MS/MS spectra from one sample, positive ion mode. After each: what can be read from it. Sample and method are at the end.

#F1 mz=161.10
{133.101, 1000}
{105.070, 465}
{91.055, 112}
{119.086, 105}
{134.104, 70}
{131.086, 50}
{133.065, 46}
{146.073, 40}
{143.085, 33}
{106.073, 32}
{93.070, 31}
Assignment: No confident match or formula. RT 2.3 min.

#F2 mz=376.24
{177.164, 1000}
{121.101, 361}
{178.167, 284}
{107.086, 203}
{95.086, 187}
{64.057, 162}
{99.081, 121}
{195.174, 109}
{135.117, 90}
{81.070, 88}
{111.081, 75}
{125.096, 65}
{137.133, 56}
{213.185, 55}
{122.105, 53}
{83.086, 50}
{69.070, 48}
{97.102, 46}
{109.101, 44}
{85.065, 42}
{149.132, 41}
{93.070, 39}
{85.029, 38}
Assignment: Small ions: 137.133 C10H17+, 125.096 C8H13O+, 111.081 C7H11O+, 107.086 C8H11+, 99.081 C6H11O+, 95.086 C7H11+, 81.070 C6H9+. RT 2.2 min.

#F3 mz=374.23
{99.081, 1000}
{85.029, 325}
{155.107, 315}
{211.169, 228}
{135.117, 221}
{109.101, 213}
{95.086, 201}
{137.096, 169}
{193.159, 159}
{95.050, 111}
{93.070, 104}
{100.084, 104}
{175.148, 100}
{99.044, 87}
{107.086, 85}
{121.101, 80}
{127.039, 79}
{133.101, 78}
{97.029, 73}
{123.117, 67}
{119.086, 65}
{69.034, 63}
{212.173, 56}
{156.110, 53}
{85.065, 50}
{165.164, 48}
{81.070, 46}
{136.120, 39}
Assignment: Small ions: 155.107 C9H15O2+, 137.096 C9H13O+, 135.117 C10H15+, 133.101 C10H13+, 127.039 C6H7O3+, 123.117 C9H15+, 119.086 C9H11+, 109.101 C8H13+, 107.086 C8H11+, 99.081 C6H11O+, 99.044 C5H7O2+, 97.029 C5H5O2+, 95.086 C7H11+, 95.050 C6H7O+, 93.070 C7H9+, 85.065 C5H9O+, 85.029 C4H5O2+. RT 2.4 min.

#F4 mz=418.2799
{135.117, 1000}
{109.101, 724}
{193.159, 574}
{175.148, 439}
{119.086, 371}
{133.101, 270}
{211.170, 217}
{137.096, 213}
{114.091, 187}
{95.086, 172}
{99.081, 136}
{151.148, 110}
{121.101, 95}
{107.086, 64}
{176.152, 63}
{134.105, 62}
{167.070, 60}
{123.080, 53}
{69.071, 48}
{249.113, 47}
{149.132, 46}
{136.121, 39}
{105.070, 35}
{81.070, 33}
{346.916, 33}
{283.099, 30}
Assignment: Small ions: 167.070 C9H11O3+, 151.148 C11H19+, 137.096 C9H13O+, 135.117 C10H15+, 133.101 C10H13+, 123.080 C8H11O+, 119.086 C9H11+, 114.091 C6H12NO+, 109.101 C8H13+, 107.086 C8H11+, 99.081 C6H11O+, 95.086 C7H11+. RT 2.4 min.

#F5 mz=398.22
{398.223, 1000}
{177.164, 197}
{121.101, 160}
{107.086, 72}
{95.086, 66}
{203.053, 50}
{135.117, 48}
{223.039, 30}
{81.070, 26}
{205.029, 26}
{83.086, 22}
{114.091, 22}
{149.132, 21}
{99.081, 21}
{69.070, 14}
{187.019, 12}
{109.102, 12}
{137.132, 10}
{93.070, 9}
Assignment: Small ions: 137.132 C10H17+, 135.117 C10H15+, 114.091 C6H12NO+, 109.102 C8H13+, 107.086 C8H11+, 99.081 C6H11O+, 95.086 C7H11+, 83.086 C6H11+, 81.070 C6H9+, 69.070 C5H9+. RT 2.2 min.

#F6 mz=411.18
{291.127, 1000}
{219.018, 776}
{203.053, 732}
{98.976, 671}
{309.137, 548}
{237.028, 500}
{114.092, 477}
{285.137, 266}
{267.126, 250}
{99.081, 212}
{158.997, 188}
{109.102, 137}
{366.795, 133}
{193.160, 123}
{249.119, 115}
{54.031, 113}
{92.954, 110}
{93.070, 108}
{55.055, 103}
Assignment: Small ions: 114.092 C6H12NO+, 109.102 C8H13+, 99.081 C6H11O+, 93.070 C7H9+. RT 2.4 min.

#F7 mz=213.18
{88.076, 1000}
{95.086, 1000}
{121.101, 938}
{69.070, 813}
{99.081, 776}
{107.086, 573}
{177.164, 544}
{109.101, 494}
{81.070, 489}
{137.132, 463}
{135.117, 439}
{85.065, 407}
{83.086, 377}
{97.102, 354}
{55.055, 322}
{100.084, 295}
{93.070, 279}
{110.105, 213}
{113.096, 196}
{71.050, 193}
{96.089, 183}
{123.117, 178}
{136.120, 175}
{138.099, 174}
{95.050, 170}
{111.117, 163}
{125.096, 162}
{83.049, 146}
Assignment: Unassigned. RT 2.3 min.

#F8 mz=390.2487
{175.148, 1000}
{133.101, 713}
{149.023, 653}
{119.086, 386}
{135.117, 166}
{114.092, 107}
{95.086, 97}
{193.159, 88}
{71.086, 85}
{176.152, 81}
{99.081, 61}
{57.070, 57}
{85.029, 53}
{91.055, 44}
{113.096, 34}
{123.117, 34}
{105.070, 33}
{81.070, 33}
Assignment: Small ions: 149.023 C8H5O3+, 135.117 C10H15+, 133.101 C10H13+, 119.086 C9H11+, 114.092 C6H12NO+, 99.081 C6H11O+, 95.086 C7H11+, 85.029 C4H5O2+. RT 2.4 min.

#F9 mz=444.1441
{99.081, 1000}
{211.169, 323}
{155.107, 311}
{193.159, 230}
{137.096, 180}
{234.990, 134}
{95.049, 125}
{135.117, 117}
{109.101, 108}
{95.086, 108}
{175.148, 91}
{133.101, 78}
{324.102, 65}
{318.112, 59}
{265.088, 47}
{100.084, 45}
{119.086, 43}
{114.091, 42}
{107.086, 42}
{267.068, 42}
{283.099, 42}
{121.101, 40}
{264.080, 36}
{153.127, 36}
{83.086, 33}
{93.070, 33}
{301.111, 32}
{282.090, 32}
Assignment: Small ions: 155.107 C9H15O2+, 137.096 C9H13O+, 135.117 C10H15+, 133.101 C10H13+, 109.101 C8H13+, 99.081 C6H11O+, 95.086 C7H11+, 95.049 C6H7O+. RT 2.3 min.

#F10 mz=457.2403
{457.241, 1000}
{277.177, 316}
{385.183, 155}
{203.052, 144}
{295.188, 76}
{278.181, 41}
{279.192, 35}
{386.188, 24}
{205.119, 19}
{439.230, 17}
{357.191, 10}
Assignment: Not annotated. RT 2.2 min.

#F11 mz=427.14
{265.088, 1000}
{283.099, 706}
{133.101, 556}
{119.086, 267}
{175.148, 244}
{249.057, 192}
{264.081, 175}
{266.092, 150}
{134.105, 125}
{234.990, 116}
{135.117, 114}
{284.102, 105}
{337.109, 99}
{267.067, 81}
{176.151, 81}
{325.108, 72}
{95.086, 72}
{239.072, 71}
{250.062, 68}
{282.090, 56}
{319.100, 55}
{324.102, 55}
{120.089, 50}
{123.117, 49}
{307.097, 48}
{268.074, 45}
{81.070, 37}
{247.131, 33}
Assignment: Small ions: 135.117 C10H15+, 133.101 C10H13+, 119.086 C9H11+, 95.086 C7H11+. RT 2.4 min.

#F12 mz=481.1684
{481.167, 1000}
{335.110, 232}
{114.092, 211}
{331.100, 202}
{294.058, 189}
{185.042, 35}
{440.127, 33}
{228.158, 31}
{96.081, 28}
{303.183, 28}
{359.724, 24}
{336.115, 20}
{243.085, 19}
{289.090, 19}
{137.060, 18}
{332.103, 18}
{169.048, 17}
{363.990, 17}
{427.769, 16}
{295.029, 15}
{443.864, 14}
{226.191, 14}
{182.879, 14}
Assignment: Small ions: 137.060 C8H9O2+, 114.092 C6H12NO+, 96.081 C6H10N+. RT 2.2 min.

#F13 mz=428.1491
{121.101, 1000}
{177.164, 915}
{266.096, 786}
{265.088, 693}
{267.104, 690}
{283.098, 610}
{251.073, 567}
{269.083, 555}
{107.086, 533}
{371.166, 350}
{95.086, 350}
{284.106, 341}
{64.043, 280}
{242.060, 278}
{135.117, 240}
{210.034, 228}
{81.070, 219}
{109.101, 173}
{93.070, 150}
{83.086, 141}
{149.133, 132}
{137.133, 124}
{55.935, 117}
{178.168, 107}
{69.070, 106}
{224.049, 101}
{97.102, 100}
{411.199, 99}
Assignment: Small ions: 149.133 C11H17+, 137.133 C10H17+, 135.117 C10H15+, 109.101 C8H13+, 107.086 C8H11+, 97.102 C7H13+, 95.086 C7H11+, 93.070 C7H9+, 83.086 C6H11+, 81.070 C6H9+, 69.070 C5H9+. RT 2.2 min.

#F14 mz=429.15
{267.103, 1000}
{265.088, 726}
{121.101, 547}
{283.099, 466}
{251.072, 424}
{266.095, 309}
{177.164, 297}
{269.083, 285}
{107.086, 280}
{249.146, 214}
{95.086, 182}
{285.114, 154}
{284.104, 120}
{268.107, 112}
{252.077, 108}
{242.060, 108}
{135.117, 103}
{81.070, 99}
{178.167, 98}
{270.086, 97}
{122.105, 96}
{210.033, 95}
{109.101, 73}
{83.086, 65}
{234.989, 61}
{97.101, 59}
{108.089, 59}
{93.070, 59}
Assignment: Small ions: 135.117 C10H15+, 109.101 C8H13+, 107.086 C8H11+, 97.101 C7H13+, 95.086 C7H11+, 93.070 C7H9+, 83.086 C6H11+, 81.070 C6H9+. RT 2.2 min.

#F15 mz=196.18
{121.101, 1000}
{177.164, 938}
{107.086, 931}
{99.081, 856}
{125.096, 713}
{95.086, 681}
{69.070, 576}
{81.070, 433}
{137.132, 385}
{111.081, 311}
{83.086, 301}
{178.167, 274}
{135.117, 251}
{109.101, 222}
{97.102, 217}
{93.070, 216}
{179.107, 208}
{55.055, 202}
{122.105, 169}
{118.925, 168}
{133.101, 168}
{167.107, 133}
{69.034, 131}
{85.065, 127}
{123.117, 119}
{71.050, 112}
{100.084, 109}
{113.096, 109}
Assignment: Small ions: 137.132 C10H17+, 135.117 C10H15+, 123.117 C9H15+, 109.101 C8H13+, 107.086 C8H11+, 97.102 C7H13+, 95.086 C7H11+, 93.070 C7H9+, 83.086 C6H11+, 81.070 C6H9+. RT 2.2 min.

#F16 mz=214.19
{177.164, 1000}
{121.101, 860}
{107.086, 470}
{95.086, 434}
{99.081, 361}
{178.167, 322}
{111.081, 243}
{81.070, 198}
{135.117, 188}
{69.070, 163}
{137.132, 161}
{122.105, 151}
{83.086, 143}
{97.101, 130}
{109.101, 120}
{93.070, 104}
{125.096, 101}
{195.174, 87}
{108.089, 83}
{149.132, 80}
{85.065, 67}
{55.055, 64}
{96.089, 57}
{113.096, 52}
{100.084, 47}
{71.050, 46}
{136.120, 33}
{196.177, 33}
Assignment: Small ions: 137.132 C10H17+, 125.096 C8H13O+, 113.096 C7H13O+, 111.081 C7H11O+, 109.101 C8H13+, 99.081 C6H11O+, 97.101 C7H13+, 95.086 C7H11+, 85.065 C5H9O+, 83.086 C6H11+, 81.070 C6H9+, 69.070 C5H9+. RT 2.2 min.

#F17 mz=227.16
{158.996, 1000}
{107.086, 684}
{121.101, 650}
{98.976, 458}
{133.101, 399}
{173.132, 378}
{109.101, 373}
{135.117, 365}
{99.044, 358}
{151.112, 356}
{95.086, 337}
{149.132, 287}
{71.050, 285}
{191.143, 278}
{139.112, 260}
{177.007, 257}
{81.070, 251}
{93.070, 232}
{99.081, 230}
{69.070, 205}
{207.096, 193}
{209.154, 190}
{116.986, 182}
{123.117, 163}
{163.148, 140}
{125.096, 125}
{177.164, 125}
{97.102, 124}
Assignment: Small ions: 97.102 C7H13+, 95.086 C7H11+, 93.070 C7H9+, 81.070 C6H9+, 69.070 C5H9+. RT 2.2 min.

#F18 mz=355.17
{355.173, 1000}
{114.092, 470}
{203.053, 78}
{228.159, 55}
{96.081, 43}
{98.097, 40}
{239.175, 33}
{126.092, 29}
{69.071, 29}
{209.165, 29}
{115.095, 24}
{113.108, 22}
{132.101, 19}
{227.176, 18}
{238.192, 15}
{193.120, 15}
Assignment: Small ions: 126.092 C7H12NO+, 114.092 C6H12NO+, 98.097 C6H12N+, 96.081 C6H10N+. RT 2.3 min.

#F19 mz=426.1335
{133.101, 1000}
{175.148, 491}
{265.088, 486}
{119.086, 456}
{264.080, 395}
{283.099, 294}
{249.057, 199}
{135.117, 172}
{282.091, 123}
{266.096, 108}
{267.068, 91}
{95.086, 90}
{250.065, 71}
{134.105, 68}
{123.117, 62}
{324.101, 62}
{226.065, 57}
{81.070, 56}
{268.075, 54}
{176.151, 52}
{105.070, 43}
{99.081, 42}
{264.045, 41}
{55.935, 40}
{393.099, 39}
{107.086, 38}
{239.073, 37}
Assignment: Likely metal adduct ion. RT 2.4 min.

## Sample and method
Organism: Euphorbiaceae
Mass spectrometer: Q-Exactive Plus
Study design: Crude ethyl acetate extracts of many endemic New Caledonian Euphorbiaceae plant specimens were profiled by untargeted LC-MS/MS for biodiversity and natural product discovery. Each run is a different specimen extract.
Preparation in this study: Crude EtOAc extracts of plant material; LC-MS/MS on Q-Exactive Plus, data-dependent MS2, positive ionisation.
Setting: New Caledonia
Method: Q-Exactive Plus, ddMS2, positive mode
Extract: ethyl acetate
Material: plant crude extract
Project: New Caledonian Euphorbiaceae part2
